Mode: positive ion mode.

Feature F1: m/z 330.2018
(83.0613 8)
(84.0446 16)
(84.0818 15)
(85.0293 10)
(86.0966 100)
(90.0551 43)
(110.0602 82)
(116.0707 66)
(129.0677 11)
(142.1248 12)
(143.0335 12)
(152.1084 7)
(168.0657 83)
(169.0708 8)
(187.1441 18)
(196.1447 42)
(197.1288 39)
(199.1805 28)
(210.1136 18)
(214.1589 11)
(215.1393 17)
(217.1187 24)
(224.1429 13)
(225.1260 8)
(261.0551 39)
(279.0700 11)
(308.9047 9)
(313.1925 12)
Tentative composition C15H28N3O5+. Retention time: 66 s.
Possible structures for C15H27N3O5 [M+H]+ (probability): Ile-Thr-Pro, CCC(C)C(N)C(=O)NC(C(=O)N1CCCC1C(=O)O)C(C)O 0.19; Leu-Thr-Pro, CC(C)CC(N)C(=O)NC(C(=O)N1CCCC1C(=O)O)C(C)O 0.10; Thr-Ile-Pro, CCC(C)C(NC(=O)C(N)C(C)O)C(=O)N1CCCC1C(=O)O 0.08; Thr-Leu-Pro, CC(C)CC(NC(=O)C(N)C(C)O)C(=O)N1CCCC1C(=O)O 0.04; other 0.59
Assigned peaks: 217.1187 = C9H17N2O4+; 215.1393 = C10H19N2O3+; 210.1136 = C11H16NO3+; 199.1805 = C11H23N2O+; 197.1288 = C10H17N2O2+; 196.1447 = C10H18N3O+; 187.1441 = C9H19N2O2+; 168.0657 = C8H10NO3+; 143.0335 = C6H7O4+; 116.0707 = C5H10NO2+; 110.0602 = C6H8NO+; 90.0551 = C3H8NO2+; 86.0966 = C5H12N+; 85.0293 = C4H5O2+; 84.0818 = C5H10N+; 84.0446 = C4H6NO+; 83.0613 = C4H7N2+

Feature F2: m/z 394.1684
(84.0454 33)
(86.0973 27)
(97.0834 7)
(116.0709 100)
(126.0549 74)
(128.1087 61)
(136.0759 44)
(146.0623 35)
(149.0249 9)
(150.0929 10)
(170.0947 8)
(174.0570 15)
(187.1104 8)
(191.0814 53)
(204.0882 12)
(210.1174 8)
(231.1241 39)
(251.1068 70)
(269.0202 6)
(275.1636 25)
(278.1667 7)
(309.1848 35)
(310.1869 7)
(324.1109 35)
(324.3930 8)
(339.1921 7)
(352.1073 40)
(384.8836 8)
Low-mass fragments fit 116.0709 C5H10NO2+, 86.0973 C5H12N+, 84.0454 C4H6NO+. Retention time: 77 s.

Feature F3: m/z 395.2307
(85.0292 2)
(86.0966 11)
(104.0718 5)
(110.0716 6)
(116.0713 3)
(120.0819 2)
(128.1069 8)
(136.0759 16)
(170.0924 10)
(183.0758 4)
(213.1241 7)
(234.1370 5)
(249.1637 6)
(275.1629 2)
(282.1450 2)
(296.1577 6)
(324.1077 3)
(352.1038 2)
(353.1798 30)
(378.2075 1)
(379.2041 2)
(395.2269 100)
Low-mass fragments fit 120.0819 C8H10N+, 116.0713 C5H10NO2+, 104.0718 C4H10NO2+, 86.0966 C5H12N+, 85.0292 C4H5O2+. Candidate ion formulas, none certain: C19H31N4O5+ (score 0.12, explains 80%). Retention time: 84 s.

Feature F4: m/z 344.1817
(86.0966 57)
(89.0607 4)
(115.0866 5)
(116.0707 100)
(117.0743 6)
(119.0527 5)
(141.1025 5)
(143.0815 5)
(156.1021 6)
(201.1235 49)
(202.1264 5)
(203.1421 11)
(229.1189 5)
[M+H]+ of C15H25N3O6; a weak lead is Asp-Ile-Pro, CCC(C)C(NC(=O)C(N)CC(=O)O)C(=O)N1CCCC1C(=O)O or something close to it. Likely class: Carboxylic acids and derivatives. Retention time: 88 s.
Possible structures for C15H25N3O6 [M+H]+ (probability): Asp-Ile-Pro, CCC(C)C(NC(=O)C(N)CC(=O)O)C(=O)N1CCCC1C(=O)O 0.55; Asp-Leu-Pro, CC(C)CC(NC(=O)C(N)CC(=O)O)C(=O)N1CCCC1C(=O)O 0.05; other 0.40
Assigned peaks: 229.1189 = C10H17N2O4+; 203.1421 = C14H19O+; 201.1235 = C9H17N2O3+; 156.1021 = C8H14NO2+; 143.0815 = C6H11N2O2+; 141.1025 = C7H13N2O+; 116.0707 = C5H10NO2+; 115.0866 = C5H11N2O+; 89.0607 = C4H9O2+; 86.0966 = C5H12N+

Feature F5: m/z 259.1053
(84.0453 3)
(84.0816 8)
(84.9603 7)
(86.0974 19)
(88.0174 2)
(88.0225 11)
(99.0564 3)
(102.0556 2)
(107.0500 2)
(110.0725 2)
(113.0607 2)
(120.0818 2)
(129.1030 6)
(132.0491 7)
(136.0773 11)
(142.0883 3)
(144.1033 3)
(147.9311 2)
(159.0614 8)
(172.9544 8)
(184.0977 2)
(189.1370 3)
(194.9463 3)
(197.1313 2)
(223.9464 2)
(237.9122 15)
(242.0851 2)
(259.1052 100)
Composition C12H16N2NaO3+; not identified further. This ion alone may not settle the call. Retention time: 91 s.

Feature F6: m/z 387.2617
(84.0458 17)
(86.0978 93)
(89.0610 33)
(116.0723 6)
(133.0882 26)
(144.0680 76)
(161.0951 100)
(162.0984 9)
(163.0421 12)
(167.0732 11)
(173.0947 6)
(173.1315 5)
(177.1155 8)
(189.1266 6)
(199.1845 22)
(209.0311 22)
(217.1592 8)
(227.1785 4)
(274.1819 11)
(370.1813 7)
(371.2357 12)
Ion C18H35N4O5+, likely [M+H]+ of C18H34N4O5; structure open. Retention time: 112 s.
Assigned peaks: 274.1819 = C17H24NO2+; 217.1592 = C15H21O+; 189.1266 = C13H17O+; 173.1315 = C13H17+; 167.0732 = C12H9N+•; 144.0680 = C9H8N2+•

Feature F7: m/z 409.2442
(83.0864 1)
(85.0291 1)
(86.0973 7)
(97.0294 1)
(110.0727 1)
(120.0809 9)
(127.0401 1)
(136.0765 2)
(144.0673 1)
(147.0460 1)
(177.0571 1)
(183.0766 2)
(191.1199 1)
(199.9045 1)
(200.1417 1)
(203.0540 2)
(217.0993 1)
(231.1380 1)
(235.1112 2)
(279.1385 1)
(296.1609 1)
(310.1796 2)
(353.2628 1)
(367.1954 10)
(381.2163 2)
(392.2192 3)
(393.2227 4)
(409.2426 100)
Tentative composition C18H34N4NaO5+. This ion alone may not settle the call. Retention time: 112 s.
Assigned peaks: 409.2426 = precursor; 393.2227 = C18H32N3NaO5+•; 367.1954 = C15H28N4NaO5+; 231.1380 = C15H19O2+; 200.1417 = C12H19NNa+; 183.0766 = C8H11N2O3+; 144.0673 = C9H8N2+•; 136.0765 = C8H10NO+; 127.0401 = C6H7O3+; 120.0809 = C8H10N+; 97.0294 = C5H5O2+; 86.0973 = C5H12N+; 85.0291 = C4H5O2+; 83.0864 = C6H11+

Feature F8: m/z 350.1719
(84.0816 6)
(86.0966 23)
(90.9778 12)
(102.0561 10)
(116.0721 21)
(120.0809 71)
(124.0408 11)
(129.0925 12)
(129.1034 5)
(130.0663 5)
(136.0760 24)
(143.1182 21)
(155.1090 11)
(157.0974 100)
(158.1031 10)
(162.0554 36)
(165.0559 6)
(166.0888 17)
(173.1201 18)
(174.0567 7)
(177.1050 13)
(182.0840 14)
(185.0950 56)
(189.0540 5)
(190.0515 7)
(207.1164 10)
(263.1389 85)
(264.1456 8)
Tentative composition C17H24N3O5+. Retention time: 113 s.
Assigned peaks: 263.1389 = C14H19N2O3+; 207.1164 = C16H15+; 189.0540 = C11H9O3+; 182.0840 = C12H10N2+•; 173.1201 = C12H15N+•; 165.0559 = C9H9O3+; 162.0554 = C9H8NO2+; 157.0974 = C7H13N2O2+; 143.1182 = C7H15N2O+; 136.0760 = C8H10NO+; 130.0663 = C9H8N+; 129.1034 = C6H13N2O+; 120.0809 = C8H10N+; 102.0561 = C4H8NO2+; 86.0966 = C5H12N+; 84.0816 = C5H10N+

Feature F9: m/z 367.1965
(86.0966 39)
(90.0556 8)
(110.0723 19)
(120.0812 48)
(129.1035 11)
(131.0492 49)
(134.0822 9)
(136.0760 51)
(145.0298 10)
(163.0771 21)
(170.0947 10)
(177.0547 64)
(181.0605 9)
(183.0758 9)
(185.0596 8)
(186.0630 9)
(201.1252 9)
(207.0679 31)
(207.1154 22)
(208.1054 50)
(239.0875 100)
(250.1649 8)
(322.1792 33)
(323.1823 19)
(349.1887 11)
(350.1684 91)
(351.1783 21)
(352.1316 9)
Mass differences fit NH3 to 350.1684. Low-mass fragments fit 129.1035 C6H13N2O+, 120.0812 C8H10N+, 90.0556 C3H8NO2+, 86.0966 C5H12N+. Retention time: 114 s.

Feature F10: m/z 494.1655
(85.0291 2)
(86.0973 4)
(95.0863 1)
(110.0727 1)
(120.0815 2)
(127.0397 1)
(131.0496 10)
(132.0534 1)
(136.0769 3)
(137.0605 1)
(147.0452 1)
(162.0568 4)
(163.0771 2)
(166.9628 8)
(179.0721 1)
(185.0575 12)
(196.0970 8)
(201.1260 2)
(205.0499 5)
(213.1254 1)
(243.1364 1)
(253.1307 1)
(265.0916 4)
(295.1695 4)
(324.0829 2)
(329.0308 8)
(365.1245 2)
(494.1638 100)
Mass differences fit C5H7NO3 to 365.1245. Low-mass fragments fit 136.0769 C8H10NO+, 127.0397 C6H7O3+, 120.0815 C8H10N+, 95.0863 C7H11+, 86.0973 C5H12N+, 85.0291 C4H5O2+. Retention time: 116 s.

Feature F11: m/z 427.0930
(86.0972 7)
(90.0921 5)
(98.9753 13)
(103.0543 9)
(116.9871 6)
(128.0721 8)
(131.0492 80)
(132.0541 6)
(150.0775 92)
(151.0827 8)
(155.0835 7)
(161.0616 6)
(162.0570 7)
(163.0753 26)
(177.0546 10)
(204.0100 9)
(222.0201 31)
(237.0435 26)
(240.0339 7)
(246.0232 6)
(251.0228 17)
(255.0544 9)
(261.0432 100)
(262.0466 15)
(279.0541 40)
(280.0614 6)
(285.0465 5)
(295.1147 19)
Low-mass fragments fit 103.0543 C8H7+, 90.0921 C4H12NO+, 86.0972 C5H12N+. Retention time: 117 s.

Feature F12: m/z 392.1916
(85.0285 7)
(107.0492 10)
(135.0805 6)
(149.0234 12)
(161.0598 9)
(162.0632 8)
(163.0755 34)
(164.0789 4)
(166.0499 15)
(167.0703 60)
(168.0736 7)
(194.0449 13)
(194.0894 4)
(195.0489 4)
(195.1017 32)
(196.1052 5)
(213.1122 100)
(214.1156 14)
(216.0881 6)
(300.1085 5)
[M+NH4]+ of C17H26O9; a weak lead is Dihydrosyringin, COc1cc(CCCO)cc(OC)c1OC1OC(CO)C(O)C(O)C1O or something close to it. Retention time: 118 s.
Possible structures for C17H26O9 [M+NH4]+ (probability): Dihydrosyringin, COc1cc(CCCO)cc(OC)c1OC1OC(CO)C(O)C(O)C1O 0.60; other 0.40
Assigned peaks: 216.0881 = C9H14NO5+; 213.1122 = C11H17O4+; 195.1017 = C11H15O3+; 194.0449 = C9H8NO4+; 167.0703 = C9H11O3+; 166.0499 = C8H8NO3+; 163.0755 = C10H11O2+; 161.0598 = C10H9O2+; 149.0234 = C8H5O3+; 135.0805 = C9H11O+; 107.0492 = C7H7O+; 85.0285 = C4H5O2+

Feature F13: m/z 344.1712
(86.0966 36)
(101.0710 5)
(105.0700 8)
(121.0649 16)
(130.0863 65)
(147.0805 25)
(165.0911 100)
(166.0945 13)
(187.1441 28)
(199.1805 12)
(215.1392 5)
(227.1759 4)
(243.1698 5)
Low-mass fragments fit 105.0700 C8H9+, 101.0710 C4H9N2O+, 86.0966 C5H12N+. Retention time: 130 s.

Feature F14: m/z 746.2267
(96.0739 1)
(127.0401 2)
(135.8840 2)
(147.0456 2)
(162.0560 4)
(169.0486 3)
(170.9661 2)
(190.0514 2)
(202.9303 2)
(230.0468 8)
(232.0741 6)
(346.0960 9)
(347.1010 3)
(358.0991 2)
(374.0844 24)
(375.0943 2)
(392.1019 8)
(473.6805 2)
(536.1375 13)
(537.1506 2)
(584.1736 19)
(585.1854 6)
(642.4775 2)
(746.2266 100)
Tentative composition C33H41NNaO17+. A better scan would help confirm this. Retention time: 132 s.
Assigned peaks: 746.2266 = precursor; 584.1736 = C27H31NNaO12+; 375.0943 = C15H19O11+; 358.0991 = C11H20NO12+; 169.0486 = C8H9O4+; 162.0560 = C9H8NO2+; 127.0401 = C6H7O3+

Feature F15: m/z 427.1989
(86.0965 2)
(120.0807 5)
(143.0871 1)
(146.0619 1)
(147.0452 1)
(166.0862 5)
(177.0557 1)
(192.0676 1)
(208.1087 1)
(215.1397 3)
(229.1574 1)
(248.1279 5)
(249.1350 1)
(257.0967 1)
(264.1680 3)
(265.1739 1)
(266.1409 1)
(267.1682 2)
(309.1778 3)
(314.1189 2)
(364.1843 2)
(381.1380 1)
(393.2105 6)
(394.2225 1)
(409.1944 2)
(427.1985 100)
Mass differences fit H2S to 393.2105. Low-mass fragments fit 120.0807 C8H10N+, 86.0965 C5H12N+. Retention time: 135 s.

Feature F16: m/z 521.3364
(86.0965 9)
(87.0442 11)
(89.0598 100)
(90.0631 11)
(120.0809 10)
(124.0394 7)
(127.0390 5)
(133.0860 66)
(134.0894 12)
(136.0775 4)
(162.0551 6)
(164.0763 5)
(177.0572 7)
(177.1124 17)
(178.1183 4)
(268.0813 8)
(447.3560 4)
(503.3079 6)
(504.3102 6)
[M+NH4]+ of C22H46O12, probably undecaethylene glycol, OCCOCCOCCOCCOCCOCCOCCOCCOCCOCCOCCO. What was isolated is the M+1 isotope of that ion. Retention time: 136 s.

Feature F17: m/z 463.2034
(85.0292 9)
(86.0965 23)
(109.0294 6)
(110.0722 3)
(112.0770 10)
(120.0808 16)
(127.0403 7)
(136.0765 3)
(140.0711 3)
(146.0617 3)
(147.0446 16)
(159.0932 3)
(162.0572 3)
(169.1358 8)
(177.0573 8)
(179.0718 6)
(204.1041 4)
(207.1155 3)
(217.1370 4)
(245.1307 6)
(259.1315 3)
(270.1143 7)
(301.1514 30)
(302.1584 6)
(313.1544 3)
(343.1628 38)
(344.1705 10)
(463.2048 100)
Ion C23H31N2O8+, likely [M+NH4]+ of C23H27NO8; structure open. A better scan would help confirm this. Retention time: 139 s.
Possible structures for C23H27NO8 [M+NH4]+ (probability): O=C(C=Cc1ccc(O)cc1)NCCc1ccc(OC2OC(CO)C(O)C(O)C2O)cc1 0.15; O=C(C=Cc1ccc(OC2OC(CO)C(O)C(O)C2O)cc1)NCCc1ccc(O)cc1 0.14; other 0.71
Assigned peaks: 463.2048 = precursor; 344.1705 = C16H26NO7+; 313.1544 = C18H21N2O3+; 302.1584 = C14H24NO6+; 301.1514 = C14H23NO6+•; 270.1143 = C16H16NO3+; 259.1315 = C16H19O3+; 207.1155 = C16H15+; 179.0718 = C13H9N+•; 177.0573 = C13H7N+•; 147.0446 = C9H7O2+; 140.0711 = C7H10NO2+; 136.0765 = C8H10NO+; 120.0808 = C8H10N+; 109.0294 = C6H5O2+; 86.0965 = C5H12N+; 85.0292 = C4H5O2+

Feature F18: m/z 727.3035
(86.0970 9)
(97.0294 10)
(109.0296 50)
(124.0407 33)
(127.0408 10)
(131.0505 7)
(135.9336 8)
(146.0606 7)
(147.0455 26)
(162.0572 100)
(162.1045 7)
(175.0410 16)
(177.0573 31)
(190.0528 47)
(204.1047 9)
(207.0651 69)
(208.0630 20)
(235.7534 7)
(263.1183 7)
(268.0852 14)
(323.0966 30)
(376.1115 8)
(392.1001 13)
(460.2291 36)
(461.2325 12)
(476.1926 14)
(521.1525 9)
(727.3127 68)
Low-mass fragments fit 109.0296 C6H5O2+, 97.0294 C5H5O2+, 86.0970 C5H12N+. Retention time: 148 s.

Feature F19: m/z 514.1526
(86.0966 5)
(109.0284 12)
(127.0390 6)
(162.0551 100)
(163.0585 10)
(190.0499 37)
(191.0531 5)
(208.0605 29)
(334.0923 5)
Composition C22H28NO13+; not identified further. A better scan would help confirm this. Retention time: 156 s.
Assigned peaks: 334.0923 = C16H16NO7+; 208.0605 = C10H10NO4+; 190.0499 = C10H8NO3+; 162.0551 = C9H8NO2+; 127.0390 = C6H7O3+; 109.0284 = C6H5O2+; 86.0966 = C5H12N+

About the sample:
Source: Zea mays
Instrument: Q-Exactive
Study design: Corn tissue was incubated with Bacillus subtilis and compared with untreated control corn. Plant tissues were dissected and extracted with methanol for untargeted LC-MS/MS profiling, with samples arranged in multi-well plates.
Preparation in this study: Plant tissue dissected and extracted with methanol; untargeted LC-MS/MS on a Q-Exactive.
Material: corn plant tissue
Treatment: untreated control
Extract: methanol
Project: Corn-Bacillus Interaction V
